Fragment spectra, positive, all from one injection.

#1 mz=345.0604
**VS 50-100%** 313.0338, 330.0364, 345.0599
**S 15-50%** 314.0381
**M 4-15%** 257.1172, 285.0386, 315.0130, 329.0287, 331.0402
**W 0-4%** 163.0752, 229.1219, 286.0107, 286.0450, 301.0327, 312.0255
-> No annotation. It comes off at 3.6 min.

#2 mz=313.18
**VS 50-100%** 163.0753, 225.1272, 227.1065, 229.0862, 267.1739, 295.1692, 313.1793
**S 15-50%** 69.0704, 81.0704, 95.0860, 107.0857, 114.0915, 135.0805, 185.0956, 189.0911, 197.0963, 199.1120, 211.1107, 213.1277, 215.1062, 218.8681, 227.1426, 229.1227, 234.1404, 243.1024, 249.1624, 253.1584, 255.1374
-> By mass alone: 135.0805 C9H11O+, 114.0915 C6H12NO+, 107.0857 C8H11+, 95.0860 C7H11+, 81.0704 C6H9+, 69.0704 C5H9+. It comes off at 3.6 min.

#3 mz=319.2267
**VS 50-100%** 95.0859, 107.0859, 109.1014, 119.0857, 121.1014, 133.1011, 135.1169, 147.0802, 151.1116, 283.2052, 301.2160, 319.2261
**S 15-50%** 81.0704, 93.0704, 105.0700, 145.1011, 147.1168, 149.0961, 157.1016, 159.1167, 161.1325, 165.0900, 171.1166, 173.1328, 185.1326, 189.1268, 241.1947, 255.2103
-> By mass alone: 173.1328 C13H17+, 171.1166 C13H15+, 161.1325 C12H17+, 159.1167 C12H15+, 157.1016 C12H13+, 151.1116 C10H15O+, 149.0961 C10H13O+, 147.1168 C11H15+, 145.1011 C11H13+, 135.1169 C10H15+, 133.1011 C10H13+, 119.0857 C9H11+, 109.1014 C8H13+, 107.0859 C8H11+, 105.0700 C8H9+, 95.0859 C7H11+, 93.0704 C7H9+, 81.0704 C6H9+. It comes off at 3.6 min.

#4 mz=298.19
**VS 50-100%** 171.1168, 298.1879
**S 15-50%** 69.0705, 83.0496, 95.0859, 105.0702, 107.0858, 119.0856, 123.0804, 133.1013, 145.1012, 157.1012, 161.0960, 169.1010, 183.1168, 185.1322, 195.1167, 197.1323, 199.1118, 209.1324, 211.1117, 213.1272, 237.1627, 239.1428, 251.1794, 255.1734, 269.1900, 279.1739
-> By mass alone: 171.1168 C13H15+, 169.1010 C13H13+, 161.0960 C11H13O+, 157.1012 C12H13+, 145.1012 C11H13+, 133.1013 C10H13+, 123.0804 C8H11O+, 119.0856 C9H11+, 107.0858 C8H11+, 105.0702 C8H9+, 95.0859 C7H11+, 83.0496 C5H7O+, 69.0705 C5H9+. It comes off at 3.6 min.

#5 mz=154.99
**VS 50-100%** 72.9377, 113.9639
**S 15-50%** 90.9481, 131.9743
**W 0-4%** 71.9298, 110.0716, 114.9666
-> Reads as inorganic or metal-containing ion. (p = 0.80). It comes off at 3.7 min.

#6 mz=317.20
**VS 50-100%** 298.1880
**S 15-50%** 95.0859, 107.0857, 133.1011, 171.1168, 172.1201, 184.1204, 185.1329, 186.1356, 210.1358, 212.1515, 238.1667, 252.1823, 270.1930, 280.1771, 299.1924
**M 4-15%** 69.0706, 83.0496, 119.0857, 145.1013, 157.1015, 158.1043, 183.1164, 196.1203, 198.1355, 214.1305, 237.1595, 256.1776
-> By mass alone: 171.1168 C13H15+, 157.1015 C12H13+, 145.1013 C11H13+, 133.1011 C10H13+, 119.0857 C9H11+, 107.0857 C8H11+, 95.0859 C7H11+, 83.0496 C5H7O+. It comes off at 3.7 min.

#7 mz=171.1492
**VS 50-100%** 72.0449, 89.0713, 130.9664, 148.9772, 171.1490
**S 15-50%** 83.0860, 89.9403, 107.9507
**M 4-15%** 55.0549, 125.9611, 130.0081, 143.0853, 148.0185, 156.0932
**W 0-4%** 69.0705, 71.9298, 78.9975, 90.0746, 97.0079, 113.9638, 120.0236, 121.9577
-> By mass alone: 89.0713 C3H9N2O+, 83.0860 C6H11+, 72.0449 C3H6NO+. It comes off at 3.7 min.

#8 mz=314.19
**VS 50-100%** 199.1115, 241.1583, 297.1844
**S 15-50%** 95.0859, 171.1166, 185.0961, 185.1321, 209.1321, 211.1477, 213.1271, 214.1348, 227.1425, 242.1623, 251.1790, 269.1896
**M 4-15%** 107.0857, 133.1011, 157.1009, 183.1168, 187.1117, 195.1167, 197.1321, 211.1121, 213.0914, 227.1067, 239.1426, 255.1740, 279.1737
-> By mass alone: 133.1011 C10H13+, 107.0857 C8H11+, 95.0859 C7H11+. It comes off at 3.7 min.

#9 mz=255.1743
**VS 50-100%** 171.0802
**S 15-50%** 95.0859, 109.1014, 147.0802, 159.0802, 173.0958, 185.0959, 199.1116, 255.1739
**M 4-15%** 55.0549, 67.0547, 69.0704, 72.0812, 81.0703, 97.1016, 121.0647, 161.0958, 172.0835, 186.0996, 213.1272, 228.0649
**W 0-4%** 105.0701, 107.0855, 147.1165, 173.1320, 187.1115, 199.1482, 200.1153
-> By mass alone: 159.0802 C11H11O+, 121.0647 C8H9O+, 109.1014 C8H13+, 97.1016 C7H13+, 95.0859 C7H11+, 81.0703 C6H9+, 69.0704 C5H9+. It comes off at 3.7 min.

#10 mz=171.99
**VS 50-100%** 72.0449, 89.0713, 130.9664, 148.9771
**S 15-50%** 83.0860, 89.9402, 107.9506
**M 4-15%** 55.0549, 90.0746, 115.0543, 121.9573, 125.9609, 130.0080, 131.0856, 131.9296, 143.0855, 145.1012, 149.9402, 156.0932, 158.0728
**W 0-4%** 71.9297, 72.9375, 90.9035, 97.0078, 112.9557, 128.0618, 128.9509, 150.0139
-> Reads as inorganic or metal-containing ion. (p = 0.80). It comes off at 3.7 min.

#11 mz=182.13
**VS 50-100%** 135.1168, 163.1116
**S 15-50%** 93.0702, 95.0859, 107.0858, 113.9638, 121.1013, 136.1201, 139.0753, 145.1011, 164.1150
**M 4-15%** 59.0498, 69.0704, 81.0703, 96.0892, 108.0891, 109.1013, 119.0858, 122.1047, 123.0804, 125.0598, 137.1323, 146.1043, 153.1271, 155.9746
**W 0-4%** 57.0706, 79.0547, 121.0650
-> By mass alone: 135.1168 C10H15+, 125.0598 C7H9O2+, 123.0804 C8H11O+, 107.0858 C8H11+, 95.0859 C7H11+, 93.0702 C7H9+, 81.0703 C6H9+. It comes off at 3.7 min.

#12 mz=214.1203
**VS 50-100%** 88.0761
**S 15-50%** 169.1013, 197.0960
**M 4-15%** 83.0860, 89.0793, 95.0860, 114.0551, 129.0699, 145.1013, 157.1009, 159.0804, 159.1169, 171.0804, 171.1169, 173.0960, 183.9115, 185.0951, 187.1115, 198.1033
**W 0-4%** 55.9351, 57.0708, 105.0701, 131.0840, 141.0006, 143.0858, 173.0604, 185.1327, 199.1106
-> By mass alone: 159.1169 C12H15+, 145.1013 C11H13+, 95.0860 C7H11+, 88.0761 C4H10NO+, 83.0860 C6H11+. It comes off at 3.7 min.

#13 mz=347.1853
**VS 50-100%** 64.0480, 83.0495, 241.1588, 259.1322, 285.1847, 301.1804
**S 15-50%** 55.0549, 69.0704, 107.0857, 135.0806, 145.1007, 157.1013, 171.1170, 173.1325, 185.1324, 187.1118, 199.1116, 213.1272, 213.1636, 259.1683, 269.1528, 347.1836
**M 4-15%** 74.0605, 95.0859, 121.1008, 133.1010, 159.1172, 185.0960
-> By mass alone: 173.1325 C13H17+, 171.1170 C13H15+, 159.1172 C12H15+, 157.1013 C12H13+, 135.0806 C9H11O+, 133.1010 C10H13+, 107.0857 C8H11+, 95.0859 C7H11+, 83.0495 C5H7O+, 74.0605 C3H8NO+, 69.0704 C5H9+. It comes off at 3.8 min.

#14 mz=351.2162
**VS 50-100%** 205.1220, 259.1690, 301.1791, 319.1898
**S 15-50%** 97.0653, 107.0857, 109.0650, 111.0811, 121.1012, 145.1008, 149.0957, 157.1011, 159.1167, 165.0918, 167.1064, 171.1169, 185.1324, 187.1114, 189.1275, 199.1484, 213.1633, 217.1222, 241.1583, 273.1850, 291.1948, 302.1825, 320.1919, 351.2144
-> By mass alone: 171.1169 C13H15+, 165.0918 C10H13O2+, 159.1167 C12H15+, 157.1011 C12H13+, 111.0811 C7H11O+, 109.0650 C7H9O+, 107.0857 C8H11+, 97.0653 C6H9O+. It comes off at 3.8 min.

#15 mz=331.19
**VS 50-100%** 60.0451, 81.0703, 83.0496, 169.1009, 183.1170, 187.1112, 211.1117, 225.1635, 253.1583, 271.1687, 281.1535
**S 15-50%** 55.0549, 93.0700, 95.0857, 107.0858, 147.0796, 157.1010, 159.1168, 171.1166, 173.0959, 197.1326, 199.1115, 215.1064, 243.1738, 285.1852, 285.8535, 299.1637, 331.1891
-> By mass alone: 173.0959 C12H13O+, 169.1009 C13H13+, 159.1168 C12H15+, 157.1010 C12H13+, 107.0858 C8H11+, 95.0857 C7H11+, 93.0700 C7H9+, 83.0496 C5H7O+, 81.0703 C6H9+. It comes off at 3.8 min.

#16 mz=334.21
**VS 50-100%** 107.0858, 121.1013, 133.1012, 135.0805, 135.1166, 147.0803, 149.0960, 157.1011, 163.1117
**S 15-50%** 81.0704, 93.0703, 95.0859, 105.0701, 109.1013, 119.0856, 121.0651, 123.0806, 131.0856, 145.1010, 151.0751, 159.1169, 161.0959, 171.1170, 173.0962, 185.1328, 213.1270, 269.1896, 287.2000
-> Ion C20H29O4+, likely [M+H]+ of C20H28O4; structure open. What was isolated is the M+1 isotope of that ion. (p = 0.80). It comes off at 3.8 min.

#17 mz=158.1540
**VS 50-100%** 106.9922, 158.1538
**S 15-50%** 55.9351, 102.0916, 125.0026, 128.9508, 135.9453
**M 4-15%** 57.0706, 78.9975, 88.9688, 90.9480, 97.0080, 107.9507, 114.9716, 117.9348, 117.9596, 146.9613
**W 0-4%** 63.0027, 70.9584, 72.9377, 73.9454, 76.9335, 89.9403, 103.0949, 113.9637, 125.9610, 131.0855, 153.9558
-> By mass alone: 102.0916 C5H12NO+. It comes off at 3.9 min.

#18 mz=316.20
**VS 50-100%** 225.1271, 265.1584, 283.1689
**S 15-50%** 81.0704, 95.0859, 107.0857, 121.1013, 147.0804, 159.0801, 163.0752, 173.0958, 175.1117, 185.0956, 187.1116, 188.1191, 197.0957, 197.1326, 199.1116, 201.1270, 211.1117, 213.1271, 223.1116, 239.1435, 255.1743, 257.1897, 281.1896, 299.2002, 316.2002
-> By mass alone: 147.0804 C10H11O+, 107.0857 C8H11+, 95.0859 C7H11+, 81.0704 C6H9+. It comes off at 3.9 min.

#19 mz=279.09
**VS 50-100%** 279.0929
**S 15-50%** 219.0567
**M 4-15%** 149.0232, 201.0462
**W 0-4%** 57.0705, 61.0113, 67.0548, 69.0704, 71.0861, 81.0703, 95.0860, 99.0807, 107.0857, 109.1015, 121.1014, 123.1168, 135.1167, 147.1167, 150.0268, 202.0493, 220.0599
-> By mass alone: 109.1015 C8H13+, 95.0860 C7H11+, 81.0703 C6H9+, 71.0861 C5H11+, 67.0548 C5H7+. It comes off at 4.0 min.

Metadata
Species: Euphorbiaceae
Acquired on: Q-Exactive Plus
Preparation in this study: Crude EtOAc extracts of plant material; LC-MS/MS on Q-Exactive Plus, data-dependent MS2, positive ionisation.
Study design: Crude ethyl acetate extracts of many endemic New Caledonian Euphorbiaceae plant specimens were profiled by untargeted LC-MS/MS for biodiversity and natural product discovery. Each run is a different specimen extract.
Setting: New Caledonia
Method: Q-Exactive Plus, ddMS2, positive mode
Material: plant crude extract
Extract: ethyl acetate
Data set: New Caledonian Euphorbiaceae part2
